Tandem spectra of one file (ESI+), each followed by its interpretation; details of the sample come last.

dict(id="S1", precursor_mz=704.5164, mz=np.array([124.9975, 184.0725, 185.0760, 313.2775, 339.2891, 364.2468, 702.5249, 704.5168]), abundance=np.array([50, 999, 60, 74, 91, 38, 48, 508]), annotation=["", "", "", "", "C21H39O3+", "", "", "C38H75NO8P+ precursor"])
Ion C38H75NO8P+, likely [M+H]+ of C38H74NO8P; structure open. Estimated probability 0.78. It comes off at 13.2 min.

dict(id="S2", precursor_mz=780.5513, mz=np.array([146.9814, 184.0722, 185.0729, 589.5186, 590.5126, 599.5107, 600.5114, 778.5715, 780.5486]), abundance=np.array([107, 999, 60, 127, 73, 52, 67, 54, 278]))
Ion C44H79NO8P+, likely [M+H]+ of C44H78NO8P; structure open. A better scan would help confirm this. Estimated probability 0.81. It comes off at 13.3 min.

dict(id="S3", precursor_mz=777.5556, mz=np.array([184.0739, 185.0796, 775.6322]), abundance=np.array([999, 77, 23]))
Probably SM 39:7;O3, C44H77N2O7P, as [M+H]+. Estimated probability 0.78. It comes off at 13.5 min.

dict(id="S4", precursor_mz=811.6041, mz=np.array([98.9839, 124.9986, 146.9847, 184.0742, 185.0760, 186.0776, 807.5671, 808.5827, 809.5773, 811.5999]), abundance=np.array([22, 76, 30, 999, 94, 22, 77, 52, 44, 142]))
A weak lead: PC 38:4, C46H84NO8P, [M+H]+. The selected precursor is its M+1 isotope peak. Estimated probability 0.61. It comes off at 13.6 min.

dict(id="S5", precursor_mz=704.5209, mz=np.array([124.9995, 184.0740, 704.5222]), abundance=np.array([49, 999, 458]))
Probably PC 30:1, C38H74NO8P, as [M+H]+. Estimated probability 0.89. It comes off at 13.7 min.

dict(id="S6", precursor_mz=766.5439, mz=np.array([121.1014, 123.1173, 164.0114, 184.0743, 185.0759, 186.0818, 239.2410, 265.2513, 330.2814, 339.2888, 340.2940, 393.2986, 575.5036, 577.5182, 578.5219, 579.5259, 623.4895, 625.5186, 626.5234, 762.5916, 763.5968, 766.5381]), abundance=np.array([74, 95, 66, 536, 195, 90, 67, 95, 96, 172, 89, 79, 67, 999, 570, 232, 91, 393, 216, 224, 125, 232]), annotation=["C9H13+", "C9H15+", "C4H7NO4P+", "", "", "", "", "C18H33O+", "C22H36NO+", "C21H39O3+", "", "C24H41O4+", "C37H67O4+", "", "", "", "", "", "C37H73NO4P+", "", "", "C43H77NO8P+ precursor"])
Best ion formula, uncertain: C43H77NO8P+. A better scan would help confirm this. Estimated probability 0.74. It comes off at 13.9 min.

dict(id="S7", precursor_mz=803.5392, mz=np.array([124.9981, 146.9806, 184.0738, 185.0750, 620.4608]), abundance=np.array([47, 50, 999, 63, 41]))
A weak lead: PC 38:8, C46H76NO8P, [M+H]+. The selected precursor is its M+1 isotope peak. Estimated probability 0.63. It comes off at 14.1 min.

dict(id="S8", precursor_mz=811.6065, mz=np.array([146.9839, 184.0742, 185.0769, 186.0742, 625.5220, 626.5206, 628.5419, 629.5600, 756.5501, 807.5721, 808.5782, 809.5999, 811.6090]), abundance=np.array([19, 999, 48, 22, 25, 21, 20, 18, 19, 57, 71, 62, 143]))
A weak lead: PC 38:4, C46H84NO8P, [M+H]+. The selected precursor is its M+1 isotope peak. Estimated probability 0.59. It comes off at 14.2 min.

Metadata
Organism or sample type: Homo sapiens
Instrument: maXis
Sample: extract: ethyl acetate:methanol:water 2:2:1; clinical group: cystic fibrosis; material: lung tissue
Title: Cystic Fibrosis Human lung tissue
Keywords: cystic fibrosis, human tissue, lung
